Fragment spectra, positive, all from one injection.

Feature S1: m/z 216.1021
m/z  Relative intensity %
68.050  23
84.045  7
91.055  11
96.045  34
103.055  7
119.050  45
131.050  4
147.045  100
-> C13H14NO2+; most likely C13H13NO2 as [M+H]+. No structure assigned. Class: Cinnamic acids and derivatives. Observed at 350 s.
Peak formulas, by exact mass: 68.050: C4H6N+ loss of C9H8O2; 84.045: C4H6NO+ loss of C9H8O; 91.055: C7H7+ loss of C6H7NO2; 96.045: C5H6NO+ loss of C8H8O; 103.055: C8H7+ loss of C5H7NO2; 119.050: C8H7O+ loss of C5H7NO; 131.050: C9H7O+ loss of C4H7NO
Ranked candidates for C13H13NO2 [M+H]+: O=C(C=Cc1ccc(O)cc1)N1C=CCC1 (in silico), p=10%; other, p=90%

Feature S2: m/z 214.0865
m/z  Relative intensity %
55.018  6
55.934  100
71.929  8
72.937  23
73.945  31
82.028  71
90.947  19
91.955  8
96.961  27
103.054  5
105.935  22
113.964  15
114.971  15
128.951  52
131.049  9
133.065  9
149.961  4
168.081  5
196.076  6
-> Tentative composition C13H12NO2+. The call may need more than this one scan. Much of the strong signal is not assigned to this ion. Observed at 356 s.

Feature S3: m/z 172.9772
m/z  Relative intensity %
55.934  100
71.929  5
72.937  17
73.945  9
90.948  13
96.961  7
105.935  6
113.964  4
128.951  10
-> Reads as inorganic or metal-containing ion. Observed at 358 s.

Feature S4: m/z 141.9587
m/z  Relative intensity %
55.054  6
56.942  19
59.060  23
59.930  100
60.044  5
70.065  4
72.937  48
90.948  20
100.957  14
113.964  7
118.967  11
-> Reads as inorganic or metal-containing ion. Observed at 347 s.

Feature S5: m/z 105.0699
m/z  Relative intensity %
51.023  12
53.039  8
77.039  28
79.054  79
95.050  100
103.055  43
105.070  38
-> The ion is C8H9+. Observed at 356 s.

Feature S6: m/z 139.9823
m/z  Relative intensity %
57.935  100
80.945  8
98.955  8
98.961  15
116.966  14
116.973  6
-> Reads as inorganic or metal-containing ion. Observed at 360 s.

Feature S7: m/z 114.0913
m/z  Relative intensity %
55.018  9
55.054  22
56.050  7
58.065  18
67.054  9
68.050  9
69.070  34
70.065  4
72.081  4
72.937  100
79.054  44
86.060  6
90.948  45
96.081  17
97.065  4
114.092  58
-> C6H12NO+; most likely C6H11NO as [M+H]+. No structure assigned. Observed at 350 s.

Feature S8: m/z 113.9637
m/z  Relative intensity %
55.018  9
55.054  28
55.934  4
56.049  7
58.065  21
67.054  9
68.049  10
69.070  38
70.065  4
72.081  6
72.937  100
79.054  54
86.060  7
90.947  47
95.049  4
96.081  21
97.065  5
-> Likely iron adduct ion: FeC2H4NO+. This scan alone may not settle the call. Observed at 346 s.

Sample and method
Organism or sample type: Piper
MS platform: Orbitrap ID-X
Preparation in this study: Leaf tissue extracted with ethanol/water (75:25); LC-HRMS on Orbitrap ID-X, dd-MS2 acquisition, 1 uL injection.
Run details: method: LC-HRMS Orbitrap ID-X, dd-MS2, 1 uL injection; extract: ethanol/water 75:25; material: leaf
Dataset: Piper Plants LC-HRMS Screening
Accession: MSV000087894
